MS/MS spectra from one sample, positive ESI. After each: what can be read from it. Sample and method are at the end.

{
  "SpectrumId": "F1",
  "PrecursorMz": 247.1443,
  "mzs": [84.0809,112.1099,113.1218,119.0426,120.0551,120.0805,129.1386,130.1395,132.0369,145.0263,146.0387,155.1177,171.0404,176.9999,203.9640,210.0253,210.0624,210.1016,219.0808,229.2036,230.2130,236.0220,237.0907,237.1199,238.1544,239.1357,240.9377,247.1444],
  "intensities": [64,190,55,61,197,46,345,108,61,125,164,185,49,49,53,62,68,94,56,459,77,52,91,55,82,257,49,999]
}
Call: Best ion formula, uncertain: C14H19N2O2+. A better scan would help confirm this. RT 149 s.

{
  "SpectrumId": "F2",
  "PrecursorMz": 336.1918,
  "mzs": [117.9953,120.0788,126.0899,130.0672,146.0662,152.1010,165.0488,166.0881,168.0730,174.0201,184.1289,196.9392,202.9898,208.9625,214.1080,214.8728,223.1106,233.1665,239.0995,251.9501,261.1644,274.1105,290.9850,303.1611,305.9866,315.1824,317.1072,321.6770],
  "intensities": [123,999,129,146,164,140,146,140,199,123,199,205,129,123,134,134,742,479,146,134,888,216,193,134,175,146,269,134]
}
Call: Best ion formula, uncertain: C17H26N3O4+. Much of the strong signal is not assigned to this ion. RT 171 s.

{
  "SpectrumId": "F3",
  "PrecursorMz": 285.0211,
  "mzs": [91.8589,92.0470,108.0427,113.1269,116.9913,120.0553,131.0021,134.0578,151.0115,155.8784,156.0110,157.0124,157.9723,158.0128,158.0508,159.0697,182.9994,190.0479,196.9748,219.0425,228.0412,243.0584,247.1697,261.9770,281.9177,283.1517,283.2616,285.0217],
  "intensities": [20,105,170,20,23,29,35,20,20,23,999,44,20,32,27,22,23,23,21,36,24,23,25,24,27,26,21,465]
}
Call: Tentatively Sulfachloropyridazine, Nc1ccc(S(=O)(=O)Nc2ccc(Cl)nn2)cc1 (C10H9ClN4O2S, [M+H]+). (p = 0.62). RT 153 s.
Peak formulas, by exact mass: 156.0110 C6H6NO2S+; 285.0217 C10H10ClN4O2S+ precursor
Possible structures for C10H9ClN4O2S [M+H]+ (probability): 62% Sulfachloropyridazine, Nc1ccc(S(=O)(=O)Nc2ccc(Cl)nn2)cc1; 38% none of these

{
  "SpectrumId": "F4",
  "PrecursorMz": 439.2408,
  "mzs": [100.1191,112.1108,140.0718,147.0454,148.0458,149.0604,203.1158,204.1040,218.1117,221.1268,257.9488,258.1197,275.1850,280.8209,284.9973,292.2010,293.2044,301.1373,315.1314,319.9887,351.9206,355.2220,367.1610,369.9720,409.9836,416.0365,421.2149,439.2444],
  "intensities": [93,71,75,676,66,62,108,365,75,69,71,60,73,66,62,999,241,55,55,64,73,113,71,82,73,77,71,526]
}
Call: Fragments with one fitting formula: 140.0718 C7H10NO2+, 112.1108 C7H14N+. RT 168 s.

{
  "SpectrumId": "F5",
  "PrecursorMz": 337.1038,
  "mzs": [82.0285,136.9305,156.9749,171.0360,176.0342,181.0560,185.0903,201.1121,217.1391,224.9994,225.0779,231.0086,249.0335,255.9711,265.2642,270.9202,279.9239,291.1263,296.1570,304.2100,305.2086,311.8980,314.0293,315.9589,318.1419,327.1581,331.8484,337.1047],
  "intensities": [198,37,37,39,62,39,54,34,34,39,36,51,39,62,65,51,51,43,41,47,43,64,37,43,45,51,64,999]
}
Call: Best ion formula, uncertain: C18H18NaO5+. Another ion of the same compound would help confirm this. RT 142 s.

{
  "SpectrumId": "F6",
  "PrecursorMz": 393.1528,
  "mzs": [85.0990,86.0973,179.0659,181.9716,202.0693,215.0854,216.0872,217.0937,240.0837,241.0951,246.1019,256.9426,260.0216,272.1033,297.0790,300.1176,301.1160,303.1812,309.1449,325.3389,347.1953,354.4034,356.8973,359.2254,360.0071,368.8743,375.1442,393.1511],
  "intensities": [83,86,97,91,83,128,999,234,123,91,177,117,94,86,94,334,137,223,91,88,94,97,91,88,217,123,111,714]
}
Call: Best ion formula, uncertain: C16H21N6O6+. A better scan would help confirm this. (p = 0.72). RT 137 s.
Peak formulas, by exact mass: 86.0973 C5H12N+; 179.0659 C5H11N2O5+; 217.0937 C7H13N4O4+; 272.1033 C14H14N3O3+; 301.1160 C11H17N4O6+; 375.1442 C16H19N6O5+; 393.1511 C16H21N6O6+ precursor
Possible structures for C16H20N6O6 [M+H]+ (probability): 25% COC(=O)NC(C(=O)OC)C(O)Cc1c(C)nc2n(C)c3nc[nH]c3c(=O)n12; 75% none of these

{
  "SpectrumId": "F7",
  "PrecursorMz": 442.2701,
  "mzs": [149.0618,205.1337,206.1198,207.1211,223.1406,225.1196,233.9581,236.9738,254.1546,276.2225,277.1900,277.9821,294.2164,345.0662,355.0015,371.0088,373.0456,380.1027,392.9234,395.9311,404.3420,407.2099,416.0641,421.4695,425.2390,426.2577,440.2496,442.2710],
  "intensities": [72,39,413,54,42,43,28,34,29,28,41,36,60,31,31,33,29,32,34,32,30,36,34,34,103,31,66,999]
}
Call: Best ion formula, uncertain: C25H36N3O4+. RT 154 s.

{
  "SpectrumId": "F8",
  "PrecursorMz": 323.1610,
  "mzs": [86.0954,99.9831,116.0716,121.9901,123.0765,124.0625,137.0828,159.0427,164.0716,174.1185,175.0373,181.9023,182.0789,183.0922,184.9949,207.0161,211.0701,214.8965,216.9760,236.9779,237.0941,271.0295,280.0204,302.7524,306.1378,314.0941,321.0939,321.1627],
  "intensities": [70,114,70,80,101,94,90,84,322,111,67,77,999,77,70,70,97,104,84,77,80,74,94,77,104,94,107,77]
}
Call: Best ion formula, uncertain: C16H23N2O5+. Much of the strong signal is not assigned to this ion. RT 156 s.

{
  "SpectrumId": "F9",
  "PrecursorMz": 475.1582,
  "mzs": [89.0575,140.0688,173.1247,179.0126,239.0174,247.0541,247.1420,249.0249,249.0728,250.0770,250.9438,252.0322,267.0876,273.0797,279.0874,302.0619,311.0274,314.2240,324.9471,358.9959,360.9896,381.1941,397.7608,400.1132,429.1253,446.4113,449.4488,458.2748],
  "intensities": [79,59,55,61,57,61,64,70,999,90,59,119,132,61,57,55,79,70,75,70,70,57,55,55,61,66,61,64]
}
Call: Ion formula C22H28NaO10+; adduct and structure open. A better scan would help confirm this. (p = 0.91). RT 152 s.
Peak formulas, by exact mass: 249.0249 C8H9O9+; 249.0728 C11H14NaO5+; 267.0876 C13H15O6+; 273.0797 C8H17O10+; 279.0874 C14H15O6+

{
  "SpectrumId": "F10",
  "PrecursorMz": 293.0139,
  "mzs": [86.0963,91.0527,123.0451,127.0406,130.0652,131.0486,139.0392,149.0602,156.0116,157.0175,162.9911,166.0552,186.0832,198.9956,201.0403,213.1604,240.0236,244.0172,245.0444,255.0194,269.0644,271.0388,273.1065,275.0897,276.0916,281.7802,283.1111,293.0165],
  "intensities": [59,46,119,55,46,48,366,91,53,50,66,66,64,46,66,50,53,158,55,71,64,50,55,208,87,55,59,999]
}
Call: [M+Na]+ of C9H10N4O2S2; probably sulfamethizole, Cc1nnc(NS(=O)(=O)c2ccc(N)cc2)s1 or a near isomer. A better scan would help confirm this. (p = 0.76). RT 135 s.
Peak formulas, by exact mass: 123.0451 C7H7O2+; 156.0116 C6H6NO2S+; 157.0175 C4H5N4OS+; 198.9956 C5H8N2NaOS2+; 244.0172 C9H7N3NaO2S+; 293.0165 C9H10N4NaO2S2+ precursor
Possible structures for C9H10N4O2S2 [M+Na]+ (probability): 24% sulfamethizole, Cc1nnc(NS(=O)(=O)c2ccc(N)cc2)s1; 76% none of these

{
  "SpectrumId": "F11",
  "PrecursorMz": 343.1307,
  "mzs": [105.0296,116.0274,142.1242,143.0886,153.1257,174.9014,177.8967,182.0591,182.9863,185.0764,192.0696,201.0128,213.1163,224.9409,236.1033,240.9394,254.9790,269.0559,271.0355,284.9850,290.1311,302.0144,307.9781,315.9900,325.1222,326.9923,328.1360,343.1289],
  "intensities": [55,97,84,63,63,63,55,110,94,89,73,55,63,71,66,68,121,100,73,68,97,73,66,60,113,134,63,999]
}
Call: Best ion formula, uncertain: C18H19N2O5+. A better scan would help confirm this. RT 135 s.

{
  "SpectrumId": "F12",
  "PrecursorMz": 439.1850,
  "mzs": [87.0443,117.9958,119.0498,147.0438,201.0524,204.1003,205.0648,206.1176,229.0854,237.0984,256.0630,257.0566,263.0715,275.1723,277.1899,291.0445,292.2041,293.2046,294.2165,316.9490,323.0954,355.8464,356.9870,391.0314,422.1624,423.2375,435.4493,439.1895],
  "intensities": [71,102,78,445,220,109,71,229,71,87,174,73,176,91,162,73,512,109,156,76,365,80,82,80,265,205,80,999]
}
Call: Best ion formula, uncertain: C24H27N2O6+. A better scan would help confirm this. (p = 0.71). RT 164 s.
Peak formulas, by exact mass: 87.0443 C4H7O2+; 119.0498 C8H7O+; 147.0438 C9H7O2+; 205.0648 C15H9O+; 206.1176 C12H16NO2+; 229.0854 C14H13O3+; 257.0566 C13H9N2O4+; 263.0715 C17H11O3+; 292.2041 C21H26N+; 422.1624 C24H24NO6+; 439.1895 C24H27N2O6+ precursor

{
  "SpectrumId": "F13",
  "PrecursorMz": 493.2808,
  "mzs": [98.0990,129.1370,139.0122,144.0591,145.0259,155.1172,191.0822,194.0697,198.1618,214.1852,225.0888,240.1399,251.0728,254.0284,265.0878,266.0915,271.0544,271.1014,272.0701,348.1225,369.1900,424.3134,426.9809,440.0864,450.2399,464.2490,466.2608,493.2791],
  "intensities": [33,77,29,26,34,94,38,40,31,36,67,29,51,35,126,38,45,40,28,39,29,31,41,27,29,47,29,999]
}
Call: Tentatively O=C1C2c3cc(ccc3OC2c2ccc(O)cc2)C2CC(O)=NCCCN1CCCCNCCCN2 or a related isomer (C28H36N4O4, [M+H]+). A better scan would help confirm this. (p = 0.51). RT 146 s.
Peak formulas, by exact mass: 155.1172 C8H15N2O+; 191.0822 C10H11N2O2+; 225.0888 C10H13N2O4+; 240.1399 C16H18NO+; 265.0878 C17H13O3+; 348.1225 C21H18NO4+; 369.1900 C20H25N4O3+; 450.2399 C26H32N3O4+; 493.2791 C28H37N4O4+ precursor
Possible structures for C28H36N4O4 [M+H]+ (probability): 34% O=C1C2c3cc(ccc3OC2c2ccc(O)cc2)C2CC(O)=NCCCN1CCCCNCCCN2; 10% O=C1CC2NCCCNCCCCN(CCCN1)C(=O)C1c3c(cccc32)OC1c1ccc(O)cc1; 5% O=C1CC2NCCCNCCCCN(CCCN1)C(=O)C=Cc1ccc(O)c(c1)Oc1ccc2cc1; 51% none of these

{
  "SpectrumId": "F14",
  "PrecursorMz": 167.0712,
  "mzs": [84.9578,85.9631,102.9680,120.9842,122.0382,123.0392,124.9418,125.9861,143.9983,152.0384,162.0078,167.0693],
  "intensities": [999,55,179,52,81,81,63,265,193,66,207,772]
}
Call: Best ion formula, uncertain: C9H11O3+. A better scan would help confirm this. Much of the strong signal is not assigned to this ion. RT 151 s.

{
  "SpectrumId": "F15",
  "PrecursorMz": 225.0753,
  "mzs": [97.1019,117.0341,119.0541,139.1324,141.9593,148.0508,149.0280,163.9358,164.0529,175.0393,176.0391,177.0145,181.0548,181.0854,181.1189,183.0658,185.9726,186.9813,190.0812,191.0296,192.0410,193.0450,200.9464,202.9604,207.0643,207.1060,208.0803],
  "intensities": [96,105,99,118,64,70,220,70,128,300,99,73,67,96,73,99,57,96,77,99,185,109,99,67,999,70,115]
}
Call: Tentatively Sinapic acid, COc1cc(C=CC(=O)O)cc(OC)c1O or a related isomer (C11H12O5, [M+H]+). (p = 0.56). RT 161 s.
Peak formulas, by exact mass: 117.0341 C8H5O+; 175.0393 C10H7O3+; 181.0854 C10H13O3+; 183.0658 C9H11O4+; 207.0643 C11H11O4+
Possible structures for C11H12O5 [M+H]+ (probability): 26% Sinapic acid, COc1cc(C=CC(=O)O)cc(OC)c1O; 6% 3-(3-hydroxy-4,5-dimethoxyphenyl)prop-2-enoic acid, COc1cc(C=CC(=O)O)cc(O)c1OC; 68% none of these

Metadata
Organism: Homo sapiens
Mass spectrometer: impact
Time: day 18
Material: feces
Method: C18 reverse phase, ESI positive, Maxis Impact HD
Extract: ethanol-water (9:1)
Clinical group: healthy
Study: Malawi Legume Study
MassIVE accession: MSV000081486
